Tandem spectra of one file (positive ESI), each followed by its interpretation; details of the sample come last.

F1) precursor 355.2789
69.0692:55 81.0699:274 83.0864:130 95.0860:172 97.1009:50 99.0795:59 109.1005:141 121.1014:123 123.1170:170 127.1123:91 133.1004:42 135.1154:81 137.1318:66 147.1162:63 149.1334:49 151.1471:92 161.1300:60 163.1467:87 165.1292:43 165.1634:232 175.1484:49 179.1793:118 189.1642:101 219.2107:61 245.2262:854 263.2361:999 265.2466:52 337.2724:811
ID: Small ions: 165.1634 C12H21+, 147.1162 C11H15+, 137.1318 C10H17+, 127.1123 C8H15O+, 123.1170 C9H15+, 121.1014 C9H13+, 109.1005 C8H13+, 97.1009 C7H13+, 95.0860 C7H11+, 83.0864 C6H11+, 81.0699 C6H9+, 69.0692 C5H9+. No formula scored well. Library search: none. Eluted at 8.2 min.

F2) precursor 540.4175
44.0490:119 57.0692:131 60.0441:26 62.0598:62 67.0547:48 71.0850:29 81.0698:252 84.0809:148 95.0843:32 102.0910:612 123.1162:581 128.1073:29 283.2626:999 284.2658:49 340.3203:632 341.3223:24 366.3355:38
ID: Tentative formulas, best first: C31H59NO4P+ 0.68. The first would be C31H58NO4P as [M+H]+. Assuming C31H59NO4P+: fragment formulas: 123.1162 C9H15+, 102.0910 C5H12NO+, 84.0809 C5H10N+, 81.0698 C6H9+, 67.0547 C5H7+, 62.0598 C2H8NO+, 57.0692 C4H9+, 44.0490 C2H6N+. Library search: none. Eluted at 8.3 min.

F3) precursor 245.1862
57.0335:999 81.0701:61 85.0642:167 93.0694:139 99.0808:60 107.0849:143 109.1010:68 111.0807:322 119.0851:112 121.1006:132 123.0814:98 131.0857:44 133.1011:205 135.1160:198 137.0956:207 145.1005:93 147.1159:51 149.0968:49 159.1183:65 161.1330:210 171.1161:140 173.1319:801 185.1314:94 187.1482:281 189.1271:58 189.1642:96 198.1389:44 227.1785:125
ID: Small ions: 173.1319 C13H17+, 171.1161 C13H15+, 135.1160 C10H15+, 121.1006 C9H13+, 111.0807 C7H11O+, 109.1010 C8H13+, 107.0849 C8H11+, 99.0808 C6H11O+, 93.0694 C7H9+, 81.0701 C6H9+, 57.0335 C3H5O+. No formula scored well. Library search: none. Eluted at 8.3 min.

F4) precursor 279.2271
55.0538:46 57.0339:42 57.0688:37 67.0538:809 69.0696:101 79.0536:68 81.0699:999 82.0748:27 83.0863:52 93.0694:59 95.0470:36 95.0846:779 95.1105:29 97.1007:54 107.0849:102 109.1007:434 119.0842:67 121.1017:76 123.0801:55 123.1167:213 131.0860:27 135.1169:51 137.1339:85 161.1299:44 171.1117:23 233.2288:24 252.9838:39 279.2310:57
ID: Small ions: 97.1007 C7H13+, 79.0536 C6H7+, 69.0696 C5H9+, 67.0538 C5H7+. Tentative formulas, best first: C13H31N2O4+ 0.25. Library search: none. Eluted at 8.4 min.

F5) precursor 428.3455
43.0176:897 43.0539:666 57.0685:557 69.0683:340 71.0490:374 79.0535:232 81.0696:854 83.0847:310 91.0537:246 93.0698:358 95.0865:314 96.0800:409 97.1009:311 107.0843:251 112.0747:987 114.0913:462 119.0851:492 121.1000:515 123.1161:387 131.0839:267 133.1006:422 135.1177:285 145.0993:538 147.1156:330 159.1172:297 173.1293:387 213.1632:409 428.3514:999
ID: Small ions: 159.1172 C12H15+, 133.1006 C10H13+, 123.1161 C9H15+, 119.0851 C9H11+, 97.1009 C7H13+, 96.0800 C6H10N+, 93.0698 C7H9+, 91.0537 C7H7+, 83.0847 C6H11+, 81.0696 C6H9+, 79.0535 C6H7+, 43.0539 C3H7+, 43.0176 C2H3O+. Tentative formulas, best first: C23H46N3O4+ 0.11. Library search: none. Eluted at 8.4 min.

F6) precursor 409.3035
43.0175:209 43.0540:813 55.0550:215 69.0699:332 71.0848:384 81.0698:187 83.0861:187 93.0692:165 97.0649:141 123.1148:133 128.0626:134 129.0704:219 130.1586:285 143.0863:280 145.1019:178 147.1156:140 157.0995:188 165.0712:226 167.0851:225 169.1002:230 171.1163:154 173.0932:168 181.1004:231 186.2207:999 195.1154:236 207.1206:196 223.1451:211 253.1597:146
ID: Small ions: 171.1163 C13H15+, 145.1019 C11H13+, 143.0863 C11H11+, 130.1586 C8H20N+, 129.0704 C10H9+, 93.0692 C7H9+, 83.0861 C6H11+, 81.0698 C6H9+, 71.0848 C5H11+, 69.0699 C5H9+, 55.0550 C4H7+, 43.0540 C3H7+, 43.0175 C2H3O+. Tentative formulas, best first: C23H41N2O4+ 0.22. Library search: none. Eluted at 8.4 min.

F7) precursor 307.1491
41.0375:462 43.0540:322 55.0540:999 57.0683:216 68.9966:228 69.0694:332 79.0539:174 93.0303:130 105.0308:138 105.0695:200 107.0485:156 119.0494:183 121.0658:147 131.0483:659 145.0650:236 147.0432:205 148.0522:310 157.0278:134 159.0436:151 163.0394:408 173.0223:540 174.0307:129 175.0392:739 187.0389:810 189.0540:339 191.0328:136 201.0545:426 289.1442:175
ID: Small ions: 105.0695 C8H9+, 79.0539 C6H7+, 69.0694 C5H9+, 55.0540 C4H7+, 43.0540 C3H7+, 41.0375 C3H5+. No formula scored well. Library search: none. Eluted at 8.5 min.

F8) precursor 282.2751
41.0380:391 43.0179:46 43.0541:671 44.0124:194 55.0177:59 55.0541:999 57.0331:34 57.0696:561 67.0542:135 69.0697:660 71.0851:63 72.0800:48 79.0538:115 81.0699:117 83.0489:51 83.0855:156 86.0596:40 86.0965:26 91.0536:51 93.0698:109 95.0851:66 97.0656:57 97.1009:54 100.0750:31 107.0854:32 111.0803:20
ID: Small ions: 81.0699 C6H9+, 79.0538 C6H7+, 71.0851 C5H11+, 69.0697 C5H9+, 67.0542 C5H7+, 57.0696 C4H9+, 55.0541 C4H7+, 55.0177 C3H3O+, 43.0541 C3H7+, 41.0380 C3H5+. No formula scored well. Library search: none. Eluted at 8.5 min.

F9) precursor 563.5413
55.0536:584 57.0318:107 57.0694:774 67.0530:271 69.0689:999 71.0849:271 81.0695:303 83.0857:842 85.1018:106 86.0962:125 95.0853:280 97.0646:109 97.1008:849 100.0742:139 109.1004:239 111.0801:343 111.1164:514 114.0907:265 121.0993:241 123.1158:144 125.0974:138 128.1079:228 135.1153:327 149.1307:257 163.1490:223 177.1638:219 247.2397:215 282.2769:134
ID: Small ions: 111.1164 C8H15+, 109.1004 C8H13+, 97.1008 C7H13+, 95.0853 C7H11+, 86.0962 C5H12N+, 85.1018 C6H13+, 83.0857 C6H11+, 81.0695 C6H9+, 71.0849 C5H11+, 69.0689 C5H9+, 57.0694 C4H9+, 55.0536 C4H7+. No formula scored well. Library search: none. Eluted at 8.5 min.

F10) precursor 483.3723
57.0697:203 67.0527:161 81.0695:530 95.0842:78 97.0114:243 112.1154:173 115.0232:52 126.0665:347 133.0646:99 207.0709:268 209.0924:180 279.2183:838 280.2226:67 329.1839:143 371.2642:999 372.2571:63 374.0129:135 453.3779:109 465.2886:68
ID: Small ions: 81.0695 C6H9+, 57.0697 C4H9+. No formula scored well. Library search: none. Eluted at 8.6 min.

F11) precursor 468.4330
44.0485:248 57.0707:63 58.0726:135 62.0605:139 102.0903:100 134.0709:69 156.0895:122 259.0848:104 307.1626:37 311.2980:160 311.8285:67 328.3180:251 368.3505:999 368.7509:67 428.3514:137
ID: Small ions: 62.0605 C2H8NO+, 57.0707 C4H9+, 44.0485 C2H6N+. No formula scored well. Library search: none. Eluted at 8.6 min.

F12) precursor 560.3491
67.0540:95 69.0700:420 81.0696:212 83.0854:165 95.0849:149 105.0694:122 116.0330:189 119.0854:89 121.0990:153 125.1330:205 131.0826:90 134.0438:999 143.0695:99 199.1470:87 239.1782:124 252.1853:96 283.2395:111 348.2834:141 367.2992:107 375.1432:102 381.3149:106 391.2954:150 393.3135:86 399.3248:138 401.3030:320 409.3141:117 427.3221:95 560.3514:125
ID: Small ions: 125.1330 C9H17+, 119.0854 C9H11+, 116.0330 C4H6NO3+, 105.0694 C8H9+, 95.0849 C7H11+, 83.0854 C6H11+, 81.0696 C6H9+, 69.0700 C5H9+, 67.0540 C5H7+. No formula scored well. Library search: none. Eluted at 8.7 min.

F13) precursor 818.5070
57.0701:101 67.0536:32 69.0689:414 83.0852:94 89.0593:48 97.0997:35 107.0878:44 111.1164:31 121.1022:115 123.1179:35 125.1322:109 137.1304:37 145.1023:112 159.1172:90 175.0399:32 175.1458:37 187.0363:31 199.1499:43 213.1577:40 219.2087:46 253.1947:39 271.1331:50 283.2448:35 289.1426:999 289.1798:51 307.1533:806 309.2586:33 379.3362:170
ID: Small ions: 159.1172 C12H15+, 125.1322 C9H17+, 83.0852 C6H11+, 69.0689 C5H9+, 57.0701 C4H9+. No formula scored well. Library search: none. Eluted at 8.7 min.

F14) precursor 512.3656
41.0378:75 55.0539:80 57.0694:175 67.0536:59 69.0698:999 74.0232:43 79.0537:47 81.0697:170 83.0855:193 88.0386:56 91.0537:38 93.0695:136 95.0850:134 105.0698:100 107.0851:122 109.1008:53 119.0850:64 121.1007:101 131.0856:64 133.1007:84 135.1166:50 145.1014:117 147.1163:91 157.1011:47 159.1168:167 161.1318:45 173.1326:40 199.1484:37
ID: Small ions: 159.1168 C12H15+, 147.1163 C11H15+, 145.1014 C11H13+, 135.1166 C10H15+, 133.1007 C10H13+, 131.0856 C10H11+, 121.1007 C9H13+, 119.0850 C9H11+, 109.1008 C8H13+, 107.0851 C8H11+, 105.0698 C8H9+, 95.0850 C7H11+, 93.0695 C7H9+, 88.0386 C3H6NO2+, 83.0855 C6H11+, 81.0697 C6H9+, 69.0698 C5H9+, 67.0536 C5H7+, 57.0694 C4H9+, 55.0539 C4H7+, 41.0378 C3H5+. No formula scored well. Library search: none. Eluted at 8.7 min.

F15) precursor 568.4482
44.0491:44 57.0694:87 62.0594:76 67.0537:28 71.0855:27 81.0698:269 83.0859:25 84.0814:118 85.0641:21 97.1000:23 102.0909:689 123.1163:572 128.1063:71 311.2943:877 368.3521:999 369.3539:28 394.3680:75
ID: Small ions: 123.1163 C9H15+, 84.0814 C5H10N+, 81.0698 C6H9+, 62.0594 C2H8NO+, 57.0694 C4H9+. Tentative formulas, best first: C33H63NO4P+ 0.16. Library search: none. Eluted at 8.8 min.

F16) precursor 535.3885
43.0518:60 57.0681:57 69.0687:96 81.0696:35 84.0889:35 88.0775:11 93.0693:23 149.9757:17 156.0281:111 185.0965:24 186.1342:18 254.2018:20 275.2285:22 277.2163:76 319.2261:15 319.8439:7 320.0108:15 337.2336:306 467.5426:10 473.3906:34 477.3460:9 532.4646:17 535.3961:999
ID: Small ions: 93.0693 C7H9+, 81.0696 C6H9+, 69.0687 C5H9+. No formula scored well. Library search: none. Eluted at 8.8 min.

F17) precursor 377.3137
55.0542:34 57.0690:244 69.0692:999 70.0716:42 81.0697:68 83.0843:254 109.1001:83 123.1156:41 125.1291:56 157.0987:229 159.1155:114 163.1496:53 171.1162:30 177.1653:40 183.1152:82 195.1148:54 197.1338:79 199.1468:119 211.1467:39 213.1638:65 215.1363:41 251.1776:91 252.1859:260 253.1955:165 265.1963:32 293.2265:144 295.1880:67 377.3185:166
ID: Small ions: 83.0843 C6H11+, 81.0697 C6H9+, 69.0692 C5H9+, 57.0690 C4H9+. Tentative formulas, best first: C23H41N2O2+ 0.16. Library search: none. Eluted at 8.9 min.

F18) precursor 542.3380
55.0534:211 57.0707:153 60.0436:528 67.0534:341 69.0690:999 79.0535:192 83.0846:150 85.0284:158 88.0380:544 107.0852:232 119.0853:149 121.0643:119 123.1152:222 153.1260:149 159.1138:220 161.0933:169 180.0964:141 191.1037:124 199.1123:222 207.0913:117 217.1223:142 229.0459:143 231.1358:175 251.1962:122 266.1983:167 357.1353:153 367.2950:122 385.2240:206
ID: Small ions: 119.0853 C9H11+, 107.0852 C8H11+, 85.0284 C4H5O2+, 83.0846 C6H11+, 79.0535 C6H7+, 69.0690 C5H9+, 67.0534 C5H7+, 60.0436 C2H6NO+, 57.0707 C4H9+, 55.0534 C4H7+. No formula scored well. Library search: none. Eluted at 9.2 min.

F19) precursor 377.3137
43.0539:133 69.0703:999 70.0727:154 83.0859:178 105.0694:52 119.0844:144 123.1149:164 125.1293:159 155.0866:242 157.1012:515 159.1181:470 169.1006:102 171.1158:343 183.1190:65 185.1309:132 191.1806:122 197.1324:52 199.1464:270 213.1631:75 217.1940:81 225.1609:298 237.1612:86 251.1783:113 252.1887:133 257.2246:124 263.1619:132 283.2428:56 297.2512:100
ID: Small ions: 169.1006 C13H13+, 157.1012 C12H13+, 105.0694 C8H9+, 83.0859 C6H11+, 69.0703 C5H9+, 43.0539 C3H7+. No formula scored well. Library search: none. Eluted at 9.2 min.

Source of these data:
Sample origin: Penicillium atrosanguineum
Instrument: 6545 Q-TOF LC/MS
Preparation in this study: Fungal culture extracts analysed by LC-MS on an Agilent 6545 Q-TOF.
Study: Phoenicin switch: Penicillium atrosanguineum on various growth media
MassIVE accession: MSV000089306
